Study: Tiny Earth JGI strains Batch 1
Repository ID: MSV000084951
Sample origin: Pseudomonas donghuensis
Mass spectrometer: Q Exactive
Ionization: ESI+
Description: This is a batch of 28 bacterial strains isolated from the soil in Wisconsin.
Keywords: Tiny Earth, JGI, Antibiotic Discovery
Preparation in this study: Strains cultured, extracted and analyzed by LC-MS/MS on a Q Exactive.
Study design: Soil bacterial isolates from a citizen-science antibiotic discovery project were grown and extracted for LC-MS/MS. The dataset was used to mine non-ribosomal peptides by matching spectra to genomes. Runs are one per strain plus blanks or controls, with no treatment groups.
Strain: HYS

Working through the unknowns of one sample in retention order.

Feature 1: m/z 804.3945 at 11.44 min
70.066 ... 33 C4H8N+ / 84.082 ... 13 C5H10N+
132.081 ... 69 C9H10N+ / 201.139 ... 100 C13H17N2+
229.134 ... 63 C14H17N2O+ / 239.103 ... 6 C11H15N2O4+
257.129 ... 95 C15H17N2O2+ / 360.192 ... 6 C19H26N3O4+
386.172 ... 5 C20H24N3O5+ / 483.224 ... 33
485.238 ... 5 C20H33N6O8+ / 554.299 ... 14
582.293 ... 24 C30H40N5O7+ / 804.391 ... 6 C41H54N7O10+ (precursor)
Interpretation: Ion formula probably C41H54N7O10+.

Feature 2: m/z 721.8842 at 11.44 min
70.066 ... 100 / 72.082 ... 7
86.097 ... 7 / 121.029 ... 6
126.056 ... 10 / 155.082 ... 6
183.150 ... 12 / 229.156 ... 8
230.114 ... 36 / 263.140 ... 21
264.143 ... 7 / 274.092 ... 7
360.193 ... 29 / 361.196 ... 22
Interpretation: By mass alone: 155.082 C7H11N2O2+, 126.056 C6H8NO2+, 86.097 C5H12N+.

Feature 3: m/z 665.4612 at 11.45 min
70.066 ... 100 C4H8N+ / 72.082 ... 6 C4H10N+
86.097 ... 42 C5H12N+ / 183.150 ... 76 C10H19N2O+
211.145 ... 75 C11H19N2O2+ / 230.114 ... 6 C9H16N3O4+
245.187 ... 9 C12H25N2O3+ / 306.217 ... 5
308.198 ... 6 C16H26N3O3+ / 324.229 ... 11 C17H30N3O3+
342.239 ... 56 C17H32N3O4+ / 421.282 ... 6 C22H37N4O4+
455.324 ... 3 / 665.461 ... 25 C34H61N6O7+ (precursor)
Interpretation: Likely formula C34H60N6O7 ([M+H]+, ion C34H61N6O7+).

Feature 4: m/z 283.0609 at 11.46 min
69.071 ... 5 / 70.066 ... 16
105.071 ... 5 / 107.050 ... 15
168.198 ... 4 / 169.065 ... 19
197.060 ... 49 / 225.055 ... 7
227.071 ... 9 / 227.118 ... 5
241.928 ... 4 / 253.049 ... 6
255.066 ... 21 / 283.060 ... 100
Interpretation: Mass differences fit CO to 255.066, C3H2O3 to 197.060.

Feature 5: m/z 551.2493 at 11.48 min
70.066 ... 100 C4H8N+ / 72.082 ... 12 C4H10N+
86.097 ... 17 C5H12N+ / 116.071 ... 20 C5H10NO2+
136.076 ... 12 C8H10NO+ / 183.150 ... 12 C10H19N2O+
230.114 ... 17 C9H16N3O4+ / 251.137 ... 9 C11H20N2NaO3+
263.140 ... 10 C14H19N2O3+ / 323.101 ... 13 C16H16N2NaO4+
420.154 ... 15 C21H23N3NaO5+ / 438.165 ... 31 C21H25N3NaO6+
533.238 ... 21 C27H34N4NaO6+ loss of H2O / 551.249 ... 50 C27H36N4NaO7+ (precursor)
Interpretation: Likely formula C27H36N4O7 ([M+Na]+, ion C27H36N4NaO7+). A better scan would help confirm this.

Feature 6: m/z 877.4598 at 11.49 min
70.066 ... 100 C4H8N+ / 109.077 ... 13 C6H9N2+
155.082 ... 53 C7H11N2O2+ / 183.150 ... 61 C10H19N2O+
201.139 ... 26 C13H17N2+ / 213.088 ... 15 C9H13N2O4+
230.114 ... 64 C9H16N3O4+ / 252.135 ... 15 C12H18N3O3+
257.129 ... 28 C15H17N2O2+ / 337.224 ... 81
365.219 ... 57 / 411.203 ... 18
594.326 ... 44 C27H44N7O8+ / 621.341 ... 25
Interpretation: Likely formula C43H60N10O10 ([M+H]+, ion C43H61N10O10+). A better scan would help confirm this.

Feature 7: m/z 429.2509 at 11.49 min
70.066 ... 22 C4H8N+ / 72.082 ... 12 C4H10N+
86.097 ... 27 C5H12N+ / 132.081 ... 5 C9H10N+
144.081 ... 11 C10H10N+ / 158.084 ... 38 C10H10N2+•
171.092 ... 34 C11H11N2+ / 199.087 ... 8 C12H11N2O+
227.155 ... 51 C15H19N2+ / 284.176 ... 8 C17H22N3O+
298.177 ... 100 C14H24N3O4+ / 312.171 ... 12 C18H22N3O2+
316.166 ... 31 C17H22N3O3+ / 429.251 ... 21 C23H33N4O4+ (precursor)
Interpretation: Likely formula C23H32N4O4 ([M+H]+, ion C23H33N4O4+).

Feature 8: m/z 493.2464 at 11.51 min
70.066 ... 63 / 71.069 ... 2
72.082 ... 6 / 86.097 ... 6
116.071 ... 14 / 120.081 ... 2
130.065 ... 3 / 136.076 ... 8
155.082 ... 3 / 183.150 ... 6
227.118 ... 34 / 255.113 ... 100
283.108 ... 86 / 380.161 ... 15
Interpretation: By mass alone: 136.076 C8H10NO+, 116.071 C5H10NO2+, 86.097 C5H12N+.
